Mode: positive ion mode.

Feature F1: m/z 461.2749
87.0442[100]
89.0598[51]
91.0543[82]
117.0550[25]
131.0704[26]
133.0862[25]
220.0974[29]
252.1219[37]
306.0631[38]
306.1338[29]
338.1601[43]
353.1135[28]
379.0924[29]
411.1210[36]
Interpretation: Best ion formula, uncertain: C23H41O9+. Retention time: 409 s.
Possible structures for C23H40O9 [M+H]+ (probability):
- OCCOCCOCCOCCOCCOCCOCCOCCOCc1ccccc1: 29%
- OCCOCCOCCOCCOCCOCCOCCOCC(O)Cc1ccccc1: 10%
- COC(COCCOCCOCCOCCOCCOCCOCc1ccccc1)OC: 3%
- none of these: 58%
Annotated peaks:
- 133.0862: C6H13O3+
- 131.0704: C6H11O3+
- 117.0550: C5H9O3+
- 91.0543: C7H7+
- 89.0598: C4H9O2+
- 87.0442: C4H7O2+

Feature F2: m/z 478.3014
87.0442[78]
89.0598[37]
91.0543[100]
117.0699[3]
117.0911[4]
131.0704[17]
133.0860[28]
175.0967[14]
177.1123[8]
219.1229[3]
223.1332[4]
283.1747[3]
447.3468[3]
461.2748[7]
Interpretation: [M+NH4]+ of C23H40O9; best candidate, uncertain: OCCOCCOCCOCCOCCOCCOCCOCCOCc1ccccc1. Likely class: Benzene and substituted derivatives. Retention time: 406 s.
Possible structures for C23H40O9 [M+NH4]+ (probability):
- OCCOCCOCCOCCOCCOCCOCCOCCOCc1ccccc1: 63%
- OCCOCCOCCOCCOCCOCCOCCOCC(O)Cc1ccccc1: 3%
- none of these: 34%
Annotated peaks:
- 461.2748: C23H41O9+ (loss of NH3)
- 223.1332: C13H19O3+
- 177.1123: C8H17O4+
- 175.0967: C8H15O4+
- 133.0860: C6H13O3+
- 131.0704: C6H11O3+
- 117.0911: C6H13O2+
- 91.0543: C7H7+
- 89.0598: C4H9O2+
- 87.0442: C4H7O2+

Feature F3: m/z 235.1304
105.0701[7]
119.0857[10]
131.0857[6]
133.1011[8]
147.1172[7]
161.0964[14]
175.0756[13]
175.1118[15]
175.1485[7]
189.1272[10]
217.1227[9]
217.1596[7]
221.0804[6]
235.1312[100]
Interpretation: C12H20NaO3+; most likely C12H20O3 as [M+Na]+. No structure assigned. Retention time: 406 s.
Annotated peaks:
- 235.1312: C12H20NaO3+ precursor
- 175.1118: C12H15O+ (loss of H5NaO2)
- 161.0964: C11H13O+ (loss of CH7NaO2)
- 147.1172: C11H15+ (loss of CH5NaO3)
- 133.1011: C10H13+
- 131.0857: C10H11+
- 119.0857: C9H11+
- 105.0701: C8H9+

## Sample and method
Sample origin: Pseudo-nitzschia delicatissima
MS platform: Q-Exactive
Material: culture dissolved organic matter
Extract: filtered (DOM)
Title: Pseudonitzschia Metabolomes
Keywords: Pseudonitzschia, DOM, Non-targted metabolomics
